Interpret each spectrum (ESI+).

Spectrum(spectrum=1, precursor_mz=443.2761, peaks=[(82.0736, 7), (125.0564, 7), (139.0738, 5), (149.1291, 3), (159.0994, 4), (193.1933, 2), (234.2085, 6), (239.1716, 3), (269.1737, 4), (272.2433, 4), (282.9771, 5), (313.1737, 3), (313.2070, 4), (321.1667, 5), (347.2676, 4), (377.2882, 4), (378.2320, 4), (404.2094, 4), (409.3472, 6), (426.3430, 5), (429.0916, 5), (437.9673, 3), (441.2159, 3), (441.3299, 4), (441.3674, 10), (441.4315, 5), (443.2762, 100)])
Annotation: Ion formula probably C25H40NaO5+. This ion alone may not settle the call. tR 8.2 min.

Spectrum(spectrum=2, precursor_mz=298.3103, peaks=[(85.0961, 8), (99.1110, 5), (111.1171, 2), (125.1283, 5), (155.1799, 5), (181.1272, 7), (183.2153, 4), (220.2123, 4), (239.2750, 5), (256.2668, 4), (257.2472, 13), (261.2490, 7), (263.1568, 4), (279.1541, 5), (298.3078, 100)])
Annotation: Ion formula C19H40NO+; adduct and structure open. This scan alone may not settle the call. tR 8.2 min.

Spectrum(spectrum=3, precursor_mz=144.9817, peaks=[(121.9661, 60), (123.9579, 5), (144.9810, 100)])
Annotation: Ion formula probably C2H7ClO3P+. This scan alone may not settle the call. tR 8.3 min.

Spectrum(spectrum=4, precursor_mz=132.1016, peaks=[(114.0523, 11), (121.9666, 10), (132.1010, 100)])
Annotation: Ion formula C6H14NO2+; adduct and structure open. tR 8.3 min.

Spectrum(spectrum=5, precursor_mz=257.2468, peaks=[(82.0714, 3), (89.0611, 3), (97.0610, 2), (101.0552, 3), (109.1016, 3, "C8H13+"), (123.1172, 2), (157.1116, 1), (159.1138, 3), (186.0381, 1), (191.1745, 1), (201.1844, 2), (223.1255, 2), (228.0133, 3), (229.2146, 73, "C14H29O2+ loss of C2H4"), (230.2256, 7), (231.2232, 3), (239.2371, 2), (247.2259, 13), (257.2465, 100, "C16H33O2+ (precursor)")])
Annotation: Tentatively Ethyl myristate, CCCCCCCCCCCCCC(=O)OCC or a related isomer (C16H32O2, [M+H]+). Class: Fatty Acyls. Confidence 0.66. tR 8.3 min.
Chance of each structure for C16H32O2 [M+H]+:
  Ethyl myristate, CCCCCCCCCCCCCC(=O)OCC (0.66)
  not listed (0.34)

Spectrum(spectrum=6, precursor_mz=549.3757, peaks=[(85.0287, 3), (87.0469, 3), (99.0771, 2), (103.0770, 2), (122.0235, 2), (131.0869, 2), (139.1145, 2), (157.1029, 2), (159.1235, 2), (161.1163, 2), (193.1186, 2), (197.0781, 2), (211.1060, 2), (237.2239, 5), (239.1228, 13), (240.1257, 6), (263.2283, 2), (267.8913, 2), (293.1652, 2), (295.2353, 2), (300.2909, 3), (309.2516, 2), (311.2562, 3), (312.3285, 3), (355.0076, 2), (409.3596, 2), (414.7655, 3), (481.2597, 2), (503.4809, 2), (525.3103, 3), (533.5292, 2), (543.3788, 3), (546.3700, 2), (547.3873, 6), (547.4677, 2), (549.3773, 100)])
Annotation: Small ions: 159.1235 C6H15N4O+, 85.0287 C4H5O2+. tR 8.3 min.

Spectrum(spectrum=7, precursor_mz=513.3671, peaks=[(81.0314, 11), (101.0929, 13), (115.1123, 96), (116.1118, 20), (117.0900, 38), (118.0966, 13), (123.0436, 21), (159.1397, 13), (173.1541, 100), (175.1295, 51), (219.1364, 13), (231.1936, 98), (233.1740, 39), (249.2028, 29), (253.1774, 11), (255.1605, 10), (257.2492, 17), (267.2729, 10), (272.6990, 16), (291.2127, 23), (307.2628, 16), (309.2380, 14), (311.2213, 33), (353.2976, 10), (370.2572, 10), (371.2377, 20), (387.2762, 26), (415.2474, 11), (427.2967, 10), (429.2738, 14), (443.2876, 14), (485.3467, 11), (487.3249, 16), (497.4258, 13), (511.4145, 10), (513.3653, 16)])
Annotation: Small ions: 123.0436 C7H7O2+, 118.0966 C4H12N3O+. tR 8.3 min.

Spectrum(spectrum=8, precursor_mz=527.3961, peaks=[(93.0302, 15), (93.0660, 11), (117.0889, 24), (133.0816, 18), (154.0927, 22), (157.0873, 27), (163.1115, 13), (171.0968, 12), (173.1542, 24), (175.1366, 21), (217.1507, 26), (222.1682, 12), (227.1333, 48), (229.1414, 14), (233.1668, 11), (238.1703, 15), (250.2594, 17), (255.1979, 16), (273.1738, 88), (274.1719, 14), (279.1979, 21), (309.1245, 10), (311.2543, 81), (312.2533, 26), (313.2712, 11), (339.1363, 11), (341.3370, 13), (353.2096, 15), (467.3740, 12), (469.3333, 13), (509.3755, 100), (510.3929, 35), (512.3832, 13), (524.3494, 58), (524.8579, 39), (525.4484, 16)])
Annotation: Neutral losses: C2H4O2 to 467.3740. Small ions: 163.1115 C11H15O+. tR 8.3 min.

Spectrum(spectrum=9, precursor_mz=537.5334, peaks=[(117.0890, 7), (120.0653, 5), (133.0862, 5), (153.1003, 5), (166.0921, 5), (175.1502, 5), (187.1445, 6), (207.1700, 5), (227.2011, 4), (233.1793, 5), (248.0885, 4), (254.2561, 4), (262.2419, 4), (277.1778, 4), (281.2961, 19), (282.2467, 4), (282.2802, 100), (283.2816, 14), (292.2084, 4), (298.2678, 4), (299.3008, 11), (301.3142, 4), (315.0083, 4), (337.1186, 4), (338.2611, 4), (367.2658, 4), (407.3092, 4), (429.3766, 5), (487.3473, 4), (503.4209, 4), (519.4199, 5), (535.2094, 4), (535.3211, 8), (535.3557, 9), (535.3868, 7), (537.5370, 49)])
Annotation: Ion formula C34H69N2O2+; adduct and structure open. This scan alone may not settle the call. tR 8.3 min.

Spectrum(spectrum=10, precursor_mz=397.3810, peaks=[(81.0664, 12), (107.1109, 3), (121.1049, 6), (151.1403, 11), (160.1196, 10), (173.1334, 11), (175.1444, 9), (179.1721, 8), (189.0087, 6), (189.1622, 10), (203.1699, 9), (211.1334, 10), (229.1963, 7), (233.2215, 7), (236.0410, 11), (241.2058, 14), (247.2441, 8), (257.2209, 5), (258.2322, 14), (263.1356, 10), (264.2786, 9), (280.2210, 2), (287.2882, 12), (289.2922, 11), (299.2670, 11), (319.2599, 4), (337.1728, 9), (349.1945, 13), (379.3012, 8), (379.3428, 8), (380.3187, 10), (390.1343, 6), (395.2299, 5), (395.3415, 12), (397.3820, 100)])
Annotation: Ion formula probably C29H49+. This scan alone may not settle the call. tR 8.3 min.

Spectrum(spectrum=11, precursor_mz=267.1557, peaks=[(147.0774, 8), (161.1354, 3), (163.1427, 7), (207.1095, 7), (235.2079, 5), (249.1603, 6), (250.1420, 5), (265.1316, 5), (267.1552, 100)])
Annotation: Ion formula C13H24NaO4+; adduct and structure open. This scan alone may not settle the call. tR 8.4 min.

Spectrum(spectrum=12, precursor_mz=283.2627, peaks=[(93.0681, 2), (95.0856, 5, "C7H11+"), (97.0657, 3), (97.1006, 8, "C7H13+"), (107.0844, 9, "C8H11+"), (109.1005, 5, "C8H13+"), (111.1179, 6), (115.0741, 2), (121.0994, 3), (123.1183, 2), (124.1204, 4), (125.1317, 2), (135.1162, 12, "C10H15+"), (137.1316, 10, "C10H17+"), (143.1076, 2), (149.1305, 9), (150.1338, 5), (153.1551, 3), (157.1272, 4), (161.1344, 2), (163.1474, 5), (177.1605, 2), (185.1550, 3), (196.1801, 2), (199.1716, 5), (213.1862, 2), (219.2098, 44, "C16H27+ loss of C2H8O2"), (220.2178, 5), (223.0938, 2), (227.1997, 3, "C14H27O2+ loss of C4H8"), (237.2198, 59, "C16H29O+ loss of C2H6O"), (238.2278, 9), (265.2143, 2), (281.1389, 2), (281.2503, 3), (283.2636, 100, "C18H35O2+ (precursor)")])
Annotation: C18H35O2+; most likely C18H34O2 as [M+H]+. No structure assigned. Class: Fatty Acyls. Confidence 0.86. tR 8.4 min.

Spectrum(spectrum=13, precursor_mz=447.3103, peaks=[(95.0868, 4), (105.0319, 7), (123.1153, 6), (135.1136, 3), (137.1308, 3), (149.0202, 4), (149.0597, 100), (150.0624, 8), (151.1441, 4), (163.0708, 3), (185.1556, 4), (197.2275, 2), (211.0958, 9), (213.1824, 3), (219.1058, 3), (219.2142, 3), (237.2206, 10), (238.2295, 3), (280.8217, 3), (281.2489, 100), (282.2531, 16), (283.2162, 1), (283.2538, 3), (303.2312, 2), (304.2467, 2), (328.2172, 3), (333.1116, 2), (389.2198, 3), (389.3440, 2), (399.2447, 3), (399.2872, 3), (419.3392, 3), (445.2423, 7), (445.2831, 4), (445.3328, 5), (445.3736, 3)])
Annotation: Ion formula C27H43O5+; adduct and structure open. This scan alone may not settle the call. tR 8.4 min.

Spectrum(spectrum=14, precursor_mz=338.3409, peaks=[(81.0709, 1), (93.0625, 1), (95.0466, 1), (95.0836, 1), (97.0652, 1, "C6H9O+"), (97.1019, 1), (100.0755, 1, "C5H10NO+"), (109.1012, 1, "C8H13+"), (111.0811, 1), (111.1140, 2), (114.0917, 2, "C6H12NO+"), (121.1040, 2), (123.1151, 1), (125.0954, 1, "C8H13O+"), (125.1316, 1, "C9H17+"), (135.1195, 1), (139.1124, 1), (142.1257, 1), (156.1395, 1), (163.1499, 1), (170.1574, 2), (177.1617, 1), (181.1592, 1), (198.1875, 1), (212.2025, 1), (240.2314, 2, "C15H30NO+ loss of C7H14"), (265.2503, 1), (283.2810, 1), (303.3027, 4, "C22H39+ loss of H2O + NH3"), (304.3015, 1), (321.3133, 10, "C22H41O+ loss of NH3"), (322.3197, 2), (338.3416, 100, "C22H44NO+ (precursor)")])
Annotation: Likely the lipid FA 22:1 amide (C22H43NO, [M+H]+). Confidence 0.75. tR 8.4 min.

Spectrum(spectrum=15, precursor_mz=395.3665, peaks=[(81.0700, 3, "C6H9+"), (91.0540, 2, "C7H7+"), (93.0707, 2), (95.0842, 3), (107.0870, 2), (109.1014, 2, "C8H13+"), (117.0697, 3, "C9H9+"), (123.1139, 2), (125.1319, 3, "C9H17+"), (131.0811, 2), (133.0997, 6), (145.1023, 12), (147.1156, 4, "C11H15+"), (149.1323, 2, "C11H17+"), (159.1163, 17, "C12H15+"), (161.1300, 4), (163.1492, 2), (171.1134, 2), (173.1338, 3), (175.1473, 3, "C13H19+"), (185.1302, 2), (187.1466, 6, "C14H19+"), (199.1476, 3, "C15H19+"), (201.1647, 2), (213.1647, 2), (215.1795, 2, "C16H23+"), (227.1866, 2), (241.1951, 6, "C18H25+"), (255.2104, 3, "C19H27+"), (275.2708, 4), (276.2765, 3), (283.2431, 2), (287.2711, 2, "C21H35+"), (329.3120, 2), (393.2941, 5), (395.3664, 100, "C29H47+ (precursor)")])
Annotation: Ion formula probably C29H47+. Confidence 0.60. tR 8.5 min.

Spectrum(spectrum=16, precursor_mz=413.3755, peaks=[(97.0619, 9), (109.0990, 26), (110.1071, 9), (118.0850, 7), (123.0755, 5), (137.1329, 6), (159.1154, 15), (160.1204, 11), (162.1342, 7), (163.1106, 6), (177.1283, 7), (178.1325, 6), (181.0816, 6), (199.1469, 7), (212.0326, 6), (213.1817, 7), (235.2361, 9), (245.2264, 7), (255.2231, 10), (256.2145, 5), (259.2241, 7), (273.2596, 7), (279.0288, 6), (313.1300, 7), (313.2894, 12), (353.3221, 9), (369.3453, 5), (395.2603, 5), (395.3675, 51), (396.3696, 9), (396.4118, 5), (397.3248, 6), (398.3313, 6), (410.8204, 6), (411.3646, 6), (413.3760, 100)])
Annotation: Ion formula C29H49O+; adduct and structure open. tR 8.5 min.

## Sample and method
Sample origin: Homo sapiens
MS platform: maXis
Preparation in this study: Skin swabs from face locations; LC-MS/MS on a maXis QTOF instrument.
Material: facial skin swab
Time: day 1, 8 hours after first use
Treatment: Colgate facial cleanser
Study: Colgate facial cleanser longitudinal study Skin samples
Keywords: Facial cleanser, skin, temporal
